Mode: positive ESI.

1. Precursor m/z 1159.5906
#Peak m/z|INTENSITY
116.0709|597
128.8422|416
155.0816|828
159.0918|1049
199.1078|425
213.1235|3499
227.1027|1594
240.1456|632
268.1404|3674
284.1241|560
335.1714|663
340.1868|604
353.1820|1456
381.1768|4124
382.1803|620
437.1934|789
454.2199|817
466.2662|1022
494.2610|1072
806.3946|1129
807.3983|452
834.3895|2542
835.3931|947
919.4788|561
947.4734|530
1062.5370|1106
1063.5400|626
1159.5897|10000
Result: Fragments with one fitting formula: 159.0918 C10H11N2+, 155.0816 C7H11N2O2+, 116.0709 C5H10NO2+. RT = 15.3 min

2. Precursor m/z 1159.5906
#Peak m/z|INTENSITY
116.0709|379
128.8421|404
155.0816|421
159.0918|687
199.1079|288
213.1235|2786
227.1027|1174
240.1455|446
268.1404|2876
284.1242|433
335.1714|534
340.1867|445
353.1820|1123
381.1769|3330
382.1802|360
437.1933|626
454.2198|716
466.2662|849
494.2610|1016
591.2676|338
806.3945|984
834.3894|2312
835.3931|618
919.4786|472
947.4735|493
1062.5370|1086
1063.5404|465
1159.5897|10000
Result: Fragments with one fitting formula: 159.0918 C10H11N2+, 155.0816 C7H11N2O2+, 116.0709 C5H10NO2+. RT = 15.5 min

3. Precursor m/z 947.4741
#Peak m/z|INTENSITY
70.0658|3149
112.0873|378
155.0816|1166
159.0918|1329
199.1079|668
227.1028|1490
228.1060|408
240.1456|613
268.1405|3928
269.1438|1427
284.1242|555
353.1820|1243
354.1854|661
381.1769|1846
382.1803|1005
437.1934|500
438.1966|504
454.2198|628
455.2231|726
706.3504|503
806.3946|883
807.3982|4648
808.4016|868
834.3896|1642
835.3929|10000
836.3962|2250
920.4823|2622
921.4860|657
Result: Fragments with one fitting formula: 159.0918 C10H11N2+, 155.0816 C7H11N2O2+, 70.0658 C4H8N+. RT = 15.5 min

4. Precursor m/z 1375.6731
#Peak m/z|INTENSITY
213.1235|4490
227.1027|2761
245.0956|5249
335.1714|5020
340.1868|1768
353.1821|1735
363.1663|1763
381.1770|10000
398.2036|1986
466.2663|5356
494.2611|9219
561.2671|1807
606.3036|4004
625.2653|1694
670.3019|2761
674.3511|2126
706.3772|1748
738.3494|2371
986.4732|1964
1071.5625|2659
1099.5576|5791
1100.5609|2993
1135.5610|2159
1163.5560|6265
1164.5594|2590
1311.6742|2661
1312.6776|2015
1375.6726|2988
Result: No confident match or formula. RT = 15.6 min

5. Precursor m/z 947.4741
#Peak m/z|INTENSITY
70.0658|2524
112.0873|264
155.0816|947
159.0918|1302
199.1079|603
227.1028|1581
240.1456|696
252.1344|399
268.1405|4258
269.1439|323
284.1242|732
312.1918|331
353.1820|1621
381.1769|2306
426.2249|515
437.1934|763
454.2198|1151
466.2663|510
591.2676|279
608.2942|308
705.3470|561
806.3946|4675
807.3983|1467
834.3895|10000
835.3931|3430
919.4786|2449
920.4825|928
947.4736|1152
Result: Fragments with one fitting formula: 159.0918 C10H11N2+, 155.0816 C7H11N2O2+, 70.0658 C4H8N+. RT = 15.7 min

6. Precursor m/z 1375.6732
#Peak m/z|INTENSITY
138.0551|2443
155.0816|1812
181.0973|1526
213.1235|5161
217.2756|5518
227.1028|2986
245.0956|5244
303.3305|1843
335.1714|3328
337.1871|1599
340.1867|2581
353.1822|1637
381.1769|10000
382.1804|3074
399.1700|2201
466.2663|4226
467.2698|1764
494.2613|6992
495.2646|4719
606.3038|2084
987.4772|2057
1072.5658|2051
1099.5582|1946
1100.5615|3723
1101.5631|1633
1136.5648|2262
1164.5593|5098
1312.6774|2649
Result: Fragments with one fitting formula: 155.0816 C7H11N2O2+, 138.0551 C7H8NO2+. RT = 15.8 min

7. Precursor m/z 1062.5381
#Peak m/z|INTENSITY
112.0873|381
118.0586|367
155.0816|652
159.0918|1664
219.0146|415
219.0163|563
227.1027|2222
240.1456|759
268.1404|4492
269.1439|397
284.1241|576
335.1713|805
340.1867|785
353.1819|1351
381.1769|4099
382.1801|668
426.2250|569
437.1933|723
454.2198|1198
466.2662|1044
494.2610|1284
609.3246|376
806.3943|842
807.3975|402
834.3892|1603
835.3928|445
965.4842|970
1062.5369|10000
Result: Fragments with one fitting formula: 159.0918 C10H11N2+, 112.0873 C5H10N3+. RT = 15.8 min

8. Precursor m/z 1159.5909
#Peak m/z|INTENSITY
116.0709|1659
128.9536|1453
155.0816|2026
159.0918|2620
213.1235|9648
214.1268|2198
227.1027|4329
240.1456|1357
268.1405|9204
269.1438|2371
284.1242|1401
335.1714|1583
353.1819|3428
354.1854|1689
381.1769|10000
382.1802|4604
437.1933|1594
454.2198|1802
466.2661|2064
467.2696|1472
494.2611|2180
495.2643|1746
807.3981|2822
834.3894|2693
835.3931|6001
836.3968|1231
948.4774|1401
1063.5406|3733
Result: Fragments with one fitting formula: 159.0918 C10H11N2+, 155.0816 C7H11N2O2+, 116.0709 C5H10NO2+. RT = 15.9 min

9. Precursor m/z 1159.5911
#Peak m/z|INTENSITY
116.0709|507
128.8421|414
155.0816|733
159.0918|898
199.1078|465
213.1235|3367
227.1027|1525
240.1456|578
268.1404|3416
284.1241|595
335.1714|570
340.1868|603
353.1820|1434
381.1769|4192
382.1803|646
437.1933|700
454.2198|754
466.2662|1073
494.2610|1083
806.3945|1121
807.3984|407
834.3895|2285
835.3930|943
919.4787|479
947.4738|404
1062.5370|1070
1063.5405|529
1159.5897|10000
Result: Fragments with one fitting formula: 159.0918 C10H11N2+, 155.0816 C7H11N2O2+, 116.0709 C5H10NO2+. RT = 15.9 min

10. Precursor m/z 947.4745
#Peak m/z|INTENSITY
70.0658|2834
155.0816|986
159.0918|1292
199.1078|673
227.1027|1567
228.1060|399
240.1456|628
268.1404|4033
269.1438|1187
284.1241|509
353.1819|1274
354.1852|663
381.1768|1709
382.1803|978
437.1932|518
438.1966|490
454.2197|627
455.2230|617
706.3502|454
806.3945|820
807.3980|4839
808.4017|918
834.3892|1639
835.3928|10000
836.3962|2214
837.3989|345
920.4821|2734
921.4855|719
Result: Fragments with one fitting formula: 159.0918 C10H11N2+, 70.0658 C4H8N+. RT = 16.1 min

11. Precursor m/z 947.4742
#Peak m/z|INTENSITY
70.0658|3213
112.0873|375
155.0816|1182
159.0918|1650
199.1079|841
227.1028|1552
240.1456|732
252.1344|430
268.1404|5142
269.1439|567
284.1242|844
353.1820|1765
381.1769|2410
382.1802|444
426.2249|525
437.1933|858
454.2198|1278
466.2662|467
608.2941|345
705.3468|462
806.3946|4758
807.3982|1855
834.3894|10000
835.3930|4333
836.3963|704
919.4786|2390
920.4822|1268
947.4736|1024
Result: Fragments with one fitting formula: 159.0918 C10H11N2+, 155.0816 C7H11N2O2+, 70.0658 C4H8N+. RT = 16.3 min

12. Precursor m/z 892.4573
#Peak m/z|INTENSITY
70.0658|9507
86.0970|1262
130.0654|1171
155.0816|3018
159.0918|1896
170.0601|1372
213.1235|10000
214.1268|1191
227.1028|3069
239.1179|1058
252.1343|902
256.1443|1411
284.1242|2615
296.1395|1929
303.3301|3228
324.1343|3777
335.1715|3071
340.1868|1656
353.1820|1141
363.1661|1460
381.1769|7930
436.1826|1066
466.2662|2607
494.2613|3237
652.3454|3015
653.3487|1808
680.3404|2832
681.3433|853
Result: C44H62N9O11+; most likely C44H61N9O11 as [M+H]+. No structure assigned. RT = 16.3 min.
Fragment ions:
  363.1661 C16H27O9+
  256.1443 C13H16N6+•
  252.1343 C12H18N3O3+
  239.1179 C15H15N2O+
  227.1028 C10H15N2O4+
  213.1235 C10H17N2O3+
  170.0601 C11H8NO+
  159.0918 C10H11N2+
  155.0816 C7H11N2O2+
  130.0654 C9H8N+
  86.0970 C5H12N+
  70.0658 C4H8N+

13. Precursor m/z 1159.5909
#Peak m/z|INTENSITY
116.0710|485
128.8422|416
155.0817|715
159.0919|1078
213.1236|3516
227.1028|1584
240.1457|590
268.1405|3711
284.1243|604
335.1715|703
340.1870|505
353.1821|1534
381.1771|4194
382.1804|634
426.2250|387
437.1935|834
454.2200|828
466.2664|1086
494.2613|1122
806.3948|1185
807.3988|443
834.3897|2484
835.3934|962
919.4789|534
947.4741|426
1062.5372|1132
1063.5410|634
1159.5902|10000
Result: Fragments with one fitting formula: 159.0919 C10H11N2+, 155.0817 C7H11N2O2+, 116.0710 C5H10NO2+. RT = 16.4 min

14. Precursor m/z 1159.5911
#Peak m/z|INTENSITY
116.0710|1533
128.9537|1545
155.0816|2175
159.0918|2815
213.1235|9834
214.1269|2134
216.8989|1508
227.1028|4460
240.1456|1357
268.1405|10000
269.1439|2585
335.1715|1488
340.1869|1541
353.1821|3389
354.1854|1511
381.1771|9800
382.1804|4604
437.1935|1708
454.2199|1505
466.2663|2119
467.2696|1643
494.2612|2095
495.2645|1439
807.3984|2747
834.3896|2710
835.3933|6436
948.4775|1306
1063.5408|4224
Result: Fragments with one fitting formula: 159.0918 C10H11N2+, 155.0816 C7H11N2O2+, 116.0710 C5H10NO2+. RT = 16.4 min

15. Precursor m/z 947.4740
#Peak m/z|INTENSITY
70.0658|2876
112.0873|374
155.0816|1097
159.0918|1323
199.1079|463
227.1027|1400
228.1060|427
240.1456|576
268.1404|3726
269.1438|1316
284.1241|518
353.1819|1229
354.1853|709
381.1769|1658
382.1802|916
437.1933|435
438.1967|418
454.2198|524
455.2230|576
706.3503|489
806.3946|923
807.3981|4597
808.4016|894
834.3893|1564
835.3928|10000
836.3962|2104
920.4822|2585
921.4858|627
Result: Fragments with one fitting formula: 159.0918 C10H11N2+, 155.0816 C7H11N2O2+, 70.0658 C4H8N+. RT = 16.6 min

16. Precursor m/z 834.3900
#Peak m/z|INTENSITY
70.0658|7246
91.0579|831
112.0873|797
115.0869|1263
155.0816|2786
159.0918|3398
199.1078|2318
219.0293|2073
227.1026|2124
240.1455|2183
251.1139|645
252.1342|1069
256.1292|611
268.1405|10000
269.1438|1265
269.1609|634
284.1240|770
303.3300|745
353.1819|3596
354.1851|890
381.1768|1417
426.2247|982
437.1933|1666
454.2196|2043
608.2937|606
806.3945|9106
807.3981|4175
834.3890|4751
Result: Fragments with one fitting formula: 159.0918 C10H11N2+, 115.0869 C5H11N2O+, 112.0873 C5H10N3+, 70.0658 C4H8N+. RT = 16.7 min

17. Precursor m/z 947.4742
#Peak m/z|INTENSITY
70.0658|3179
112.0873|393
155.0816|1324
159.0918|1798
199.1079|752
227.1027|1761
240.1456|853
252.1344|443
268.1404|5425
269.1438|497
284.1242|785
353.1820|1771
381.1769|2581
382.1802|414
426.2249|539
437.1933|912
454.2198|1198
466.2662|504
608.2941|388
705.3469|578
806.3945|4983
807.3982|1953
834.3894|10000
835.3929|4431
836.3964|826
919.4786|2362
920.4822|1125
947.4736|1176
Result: Fragments with one fitting formula: 159.0918 C10H11N2+, 155.0816 C7H11N2O2+, 70.0658 C4H8N+. RT = 16.8 min

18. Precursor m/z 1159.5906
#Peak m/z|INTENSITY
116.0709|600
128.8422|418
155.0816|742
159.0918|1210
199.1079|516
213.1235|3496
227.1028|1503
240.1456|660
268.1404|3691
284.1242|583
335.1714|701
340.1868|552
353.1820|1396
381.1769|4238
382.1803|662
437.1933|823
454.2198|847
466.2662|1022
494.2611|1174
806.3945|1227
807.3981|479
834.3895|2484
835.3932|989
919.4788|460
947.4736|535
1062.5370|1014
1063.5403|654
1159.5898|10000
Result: Fragments with one fitting formula: 159.0918 C10H11N2+, 155.0816 C7H11N2O2+, 116.0709 C5H10NO2+. RT = 17.0 min

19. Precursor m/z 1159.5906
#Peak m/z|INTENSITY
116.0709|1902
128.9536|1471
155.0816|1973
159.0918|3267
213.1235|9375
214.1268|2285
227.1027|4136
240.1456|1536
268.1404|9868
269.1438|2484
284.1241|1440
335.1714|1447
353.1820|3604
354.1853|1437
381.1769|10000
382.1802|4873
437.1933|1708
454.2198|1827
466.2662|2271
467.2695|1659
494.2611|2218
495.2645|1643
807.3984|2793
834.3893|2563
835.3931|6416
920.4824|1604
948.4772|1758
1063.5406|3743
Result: Fragments with one fitting formula: 159.0918 C10H11N2+, 155.0816 C7H11N2O2+, 116.0709 C5H10NO2+. RT = 17.0 min

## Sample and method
Organism or sample type: Vipera
MS platform: Q Exactive HF
Preparation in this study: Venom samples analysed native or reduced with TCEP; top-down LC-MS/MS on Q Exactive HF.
Run details: material: venom; treatment: native (not reduced)
Title: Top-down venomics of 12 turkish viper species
